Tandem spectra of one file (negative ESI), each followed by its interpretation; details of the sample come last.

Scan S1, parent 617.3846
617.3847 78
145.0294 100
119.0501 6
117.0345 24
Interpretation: [M-H]- of C39H54O6; a weak lead is 3-O-E-p-coumaroyl alphitolic acid, C=C(C)C1CCC2(C(=O)O)CCC3(C)C(CCC4C5(C)CC(O)C(OC(=O)C=Cc6ccc(O)cc6)C(C)(C)C5CCC43C)C12 or something close to it. (p = 0.66). Energy setting: 27.5.
Assigned peaks: 117.0345 C8H5O-; 119.0501 C8H7O-; 145.0294 C9H5O2-; 617.3847 C39H53O6- (precursor)
Ranked candidates for C39H54O6 [M-H]-: 3-O-cis-Coumaroylmaslinic acid, CC1(C)CCC2(C(=O)O)CCC3(C)C(=CCC4C5(C)CC(O)C(OC(=O)C=Cc6ccc(O)cc6)C(C)(C)C5CCC43C)C2C1 (0.10); CC1CCC2(C(=O)O)CCC3(C)C(=CCC4C5(C)CC(O)C(OC(=O)C=Cc6ccc(O)cc6)C(C)(C)C5CCC43C)C2C1C (0.05); 3-O-E-p-coumaroyl alphitolic acid, C=C(C)C1CCC2(C(=O)O)CCC3(C)C(CCC4C5(C)CC(O)C(OC(=O)C=Cc6ccc(O)cc6)C(C)(C)C5CCC43C)C12 (0.05); CC1CC(C(=O)O)C2CCC3(C)C(=CCC4C5(C)CC(O)C(OC(=O)C=Cc6ccc(O)cc6)C(C)(C)C5CCC43C)C2C1C (0.04); none of these (0.76)

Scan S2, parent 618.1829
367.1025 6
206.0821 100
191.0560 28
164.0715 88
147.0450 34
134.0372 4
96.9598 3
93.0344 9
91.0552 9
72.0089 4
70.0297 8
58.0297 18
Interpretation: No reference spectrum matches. Tentative formulas, best first: C29H32NO14- (score 0.41, explains 94%). By mass alone: 93.0344 C6H5O-, 91.0552 C7H7-, 70.0297 C3H4NO-, 58.0297 C2H4NO-. Energy setting: 27.5.

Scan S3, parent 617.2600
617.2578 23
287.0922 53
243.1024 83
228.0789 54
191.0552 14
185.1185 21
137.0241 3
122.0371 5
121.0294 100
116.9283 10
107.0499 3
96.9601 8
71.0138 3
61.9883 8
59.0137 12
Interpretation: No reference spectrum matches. Tentative formulas, best first: C33H37N4O8- (score 0.11, explains 85%). By mass alone: 59.0137 C2H3O2-. Energy setting: 27.5.

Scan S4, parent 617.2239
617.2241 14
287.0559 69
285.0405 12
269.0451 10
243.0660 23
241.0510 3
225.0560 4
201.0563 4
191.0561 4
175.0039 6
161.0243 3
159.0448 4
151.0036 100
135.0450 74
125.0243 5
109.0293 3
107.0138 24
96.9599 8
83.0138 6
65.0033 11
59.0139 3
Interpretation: Tentative composition C31H37O13-. (p = 0.51). Energy setting: 27.5.
Assigned peaks: 65.0033 C4HO-; 83.0138 C4H3O2-; 125.0243 C6H5O3-; 135.0450 C8H7O2-; 159.0448 C10H7O2-; 243.0660 C14H11O4-; 269.0451 C15H9O5-; 285.0405 C15H9O6-; 287.0559 C15H11O6-; 617.2241 C31H37O13- (precursor)

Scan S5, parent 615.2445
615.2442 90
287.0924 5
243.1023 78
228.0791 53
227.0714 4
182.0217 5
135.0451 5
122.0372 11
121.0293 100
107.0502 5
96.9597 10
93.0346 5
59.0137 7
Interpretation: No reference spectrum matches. Tentative formulas, best first: C32H39O12- (score 0.64, explains 92%); C33H35N4O8- (score 0.10, explains 92%). The first would be C32H40O12 as [M-H]-. Assuming C32H39O12-: assigned ions: 287.0924 C16H15O5-, 243.1023 C15H15O3-, 135.0451 C8H7O2-, 121.0293 C7H5O2-, 107.0502 C7H7O-, 93.0346 C6H5O-, 59.0137 C2H3O2-. Energy setting: 27.5.

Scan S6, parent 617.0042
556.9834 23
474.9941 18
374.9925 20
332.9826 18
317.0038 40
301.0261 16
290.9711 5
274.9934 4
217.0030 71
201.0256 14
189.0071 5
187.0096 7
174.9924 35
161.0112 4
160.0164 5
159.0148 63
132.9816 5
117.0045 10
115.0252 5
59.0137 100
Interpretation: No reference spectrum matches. Formula: undetermined. Neutral losses: C2H4O2 to 556.9834. By mass alone: 59.0137 C2H3O2-. Energy setting: 27.5.

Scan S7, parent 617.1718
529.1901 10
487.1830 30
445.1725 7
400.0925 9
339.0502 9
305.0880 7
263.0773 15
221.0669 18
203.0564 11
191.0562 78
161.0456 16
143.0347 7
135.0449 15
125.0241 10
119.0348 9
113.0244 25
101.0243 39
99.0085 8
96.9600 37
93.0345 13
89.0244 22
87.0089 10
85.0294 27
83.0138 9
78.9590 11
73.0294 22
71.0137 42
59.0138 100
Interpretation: Tentative composition C26H33O17-. (p = 0.65). Energy setting: 27.5.
Assigned peaks: 59.0138 C2H3O2-; 71.0137 C3H3O2-; 73.0294 C3H5O2-; 83.0138 C4H3O2-; 85.0294 C4H5O2-; 87.0089 C3H3O3-; 89.0244 C3H5O3-; 93.0345 C6H5O-; 99.0085 C4H3O3-; 101.0243 C4H5O3-; 113.0244 C5H5O3-; 119.0348 C4H7O4-; 125.0241 C6H5O3-; 135.0449 C8H7O2-; 143.0347 C6H7O4-; 161.0456 C6H9O5-; 191.0562 C7H11O6-; 203.0564 C8H11O6-; 221.0669 C8H13O7-; 263.0773 C10H15O8-; 305.0880 C12H17O9-; 339.0502 C18H11O7-; 445.1725 C20H29O11-; 487.1830 C22H31O12-

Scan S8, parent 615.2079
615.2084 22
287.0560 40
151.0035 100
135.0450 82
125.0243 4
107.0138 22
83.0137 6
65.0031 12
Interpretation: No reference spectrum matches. Tentative formulas, best first: C31H35O13- (score 0.76, explains 100%). The first would be C31H36O13 as [M-H]-. Assuming C31H35O13-: main product ions: 287.0560 C15H11O6-, 135.0450 C8H7O2-, 125.0243 C6H5O3-, 83.0137 C4H3O2-, 65.0031 C4HO-. Energy setting: 27.5.

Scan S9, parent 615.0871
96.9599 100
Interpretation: Reads as inorganic or metal-containing ion. (p = 0.65). Energy setting: 27.5.

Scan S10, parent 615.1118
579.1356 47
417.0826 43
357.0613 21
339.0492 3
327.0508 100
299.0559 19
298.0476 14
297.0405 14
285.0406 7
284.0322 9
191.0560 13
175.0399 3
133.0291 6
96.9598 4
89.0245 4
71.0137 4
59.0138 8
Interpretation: [M+Cl]- of C26H28O15; probably 2''-O-beta-D-Xylopyranosylorientin, O=c1cc(-c2ccc(O)c(O)c2)oc2c(C3OC(CO)C(O)C(O)C3OC3OCC(O)C(O)C3O)c(O)cc(O)c12 or a near isomer. (p = 0.85). Energy setting: 27.5.
Assigned peaks: 59.0138 C2H3O2-; 71.0137 C3H3O2-; 89.0245 C3H5O3-; 133.0291 C8H5O2-; 191.0560 C7H11O6-; 285.0406 C15H9O6-; 297.0405 C16H9O6-; 298.0476 C16H10O6-•; 299.0559 C16H11O6-; 327.0508 C17H11O7-; 357.0613 C18H13O8-; 417.0826 C20H17O10-; 579.1356 C26H27O15- (HCl lost)
Ranked candidates for C26H28O15 [M+Cl]-: 2''-O-beta-D-Xylopyranosylorientin, O=c1cc(-c2ccc(O)c(O)c2)oc2c(C3OC(CO)C(O)C(O)C3OC3OCC(O)C(O)C3O)c(O)cc(O)c12 (0.12); none of these (0.88)

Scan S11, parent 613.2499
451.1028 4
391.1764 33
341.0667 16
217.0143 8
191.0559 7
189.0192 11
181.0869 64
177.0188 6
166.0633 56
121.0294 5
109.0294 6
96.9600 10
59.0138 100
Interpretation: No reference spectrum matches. Tentative formulas, best first: C30H37N4O10- (score 0.17, explains 93%). By mass alone: 109.0294 C6H5O2-, 59.0138 C2H3O2-. Energy setting: 27.5.

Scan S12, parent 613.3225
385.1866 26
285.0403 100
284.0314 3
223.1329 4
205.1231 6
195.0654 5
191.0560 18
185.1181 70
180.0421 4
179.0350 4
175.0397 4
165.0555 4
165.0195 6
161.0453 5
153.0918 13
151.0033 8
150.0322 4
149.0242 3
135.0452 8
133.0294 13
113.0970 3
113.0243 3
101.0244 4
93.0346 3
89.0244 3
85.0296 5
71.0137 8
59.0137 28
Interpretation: Tentative composition C31H49O12-. (p = 0.59). Energy setting: 27.5.
Assigned peaks: 59.0137 C2H3O2-; 71.0137 C3H3O2-; 85.0296 C4H5O2-; 101.0244 C4H5O3-; 133.0294 C8H5O2-; 135.0452 C8H7O2-; 153.0918 C9H13O2-; 161.0453 C6H9O5-; 165.0195 C8H5O4-; 175.0397 C10H7O3-; 179.0350 C9H7O4-; 185.1181 C10H17O3-; 191.0560 C7H11O6-; 195.0654 C10H11O4-; 205.1231 C13H17O2-; 223.1329 C13H19O3-; 285.0403 C15H9O6-; 385.1866 C19H29O8-

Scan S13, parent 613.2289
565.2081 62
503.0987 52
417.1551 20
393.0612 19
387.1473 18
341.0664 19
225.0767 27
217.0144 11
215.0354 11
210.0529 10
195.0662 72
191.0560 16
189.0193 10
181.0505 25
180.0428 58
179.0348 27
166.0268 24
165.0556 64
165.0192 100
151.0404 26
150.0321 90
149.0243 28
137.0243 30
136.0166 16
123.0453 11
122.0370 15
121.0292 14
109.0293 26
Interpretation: [M-H]- of C32H38O12; a weak lead is buddlenol C, COc1cc(C(O)C(CO)Oc2c(OC)cc(C3OCC4C(c5cc(OC)c(O)c(OC)c5)OCC34)cc2OC)ccc1O or something close to it. (p = 0.52). Energy setting: 27.5.
Assigned peaks: 109.0293 C6H5O2-; 121.0292 C7H5O2-; 122.0370 C7H6O2-•; 123.0453 C7H7O2-; 136.0166 C7H4O3-•; 137.0243 C7H5O3-; 149.0243 C8H5O3-; 150.0321 C8H6O3-•; 151.0404 C8H7O3-; 165.0192 C8H5O4-; 165.0556 C9H9O3-; 166.0268 C8H6O4-•; 179.0348 C9H7O4-; 180.0428 C9H8O4-•; 181.0505 C9H9O4-; 191.0560 C7H11O6-; 195.0662 C10H11O4-; 215.0354 C12H7O4-; 225.0767 C11H13O5-; 341.0664 C18H13O7-; 393.0612 C21H13O8-; 417.1551 C22H25O8-; 565.2081 C31H33O10- (CH4O2 lost)
Ranked candidates for C32H38O12 [M-H]-: buddlenol C, COc1cc(C(O)C(CO)Oc2c(OC)cc(C3OCC4C(c5cc(OC)c(O)c(OC)c5)OCC34)cc2OC)ccc1O (0.38); COc1cc(OC(CO)C(O)c2cc(OC)c(O)c(OC)c2)ccc1C1OCC2C(c3cc(OC)c(O)c(OC)c3)OCC12 (0.03); none of these (0.59)

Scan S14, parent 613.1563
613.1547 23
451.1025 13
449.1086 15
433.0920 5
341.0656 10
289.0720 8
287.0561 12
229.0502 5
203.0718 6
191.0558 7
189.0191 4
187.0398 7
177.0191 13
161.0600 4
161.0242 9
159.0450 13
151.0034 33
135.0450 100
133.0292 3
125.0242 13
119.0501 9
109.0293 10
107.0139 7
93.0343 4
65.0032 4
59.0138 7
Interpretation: Tentative composition C30H29O14-. (p = 0.59). Energy setting: 27.5.
Assigned peaks: 59.0138 C2H3O2-; 65.0032 C4HO-; 109.0293 C6H5O2-; 119.0501 C8H7O-; 125.0242 C6H5O3-; 135.0450 C8H7O2-; 159.0450 C10H7O2-; 161.0242 C9H5O3-; 161.0600 C10H9O2-; 177.0191 C9H5O4-; 187.0398 C11H7O3-; 191.0558 C7H11O6-; 203.0718 C12H11O3-; 229.0502 C13H9O4-; 287.0561 C15H11O6-; 289.0720 C15H13O6-; 341.0656 C18H13O7-; 433.0920 C24H17O8-; 449.1086 C21H21O11-; 451.1025 C24H19O9-; 613.1547 C30H29O14- (precursor)

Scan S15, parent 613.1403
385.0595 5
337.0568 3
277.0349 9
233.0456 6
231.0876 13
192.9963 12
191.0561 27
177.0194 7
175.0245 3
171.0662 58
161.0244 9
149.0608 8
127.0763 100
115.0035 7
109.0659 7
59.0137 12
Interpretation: Tentative composition C26H29O17-. (p = 0.61). Energy setting: 27.5.
Assigned peaks: 59.0137 C2H3O2-; 109.0659 C7H9O-; 115.0035 C4H3O4-; 127.0763 C7H11O2-; 149.0608 C9H9O2-; 161.0244 C9H5O3-; 171.0662 C8H11O4-; 177.0194 C9H5O4-; 191.0561 C7H11O6-; 231.0876 C10H15O6-; 233.0456 C12H9O5-; 277.0349 C13H9O7-

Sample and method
Species named by the depositors: Nerium oleander
Acquired on: Q Exactive
Project: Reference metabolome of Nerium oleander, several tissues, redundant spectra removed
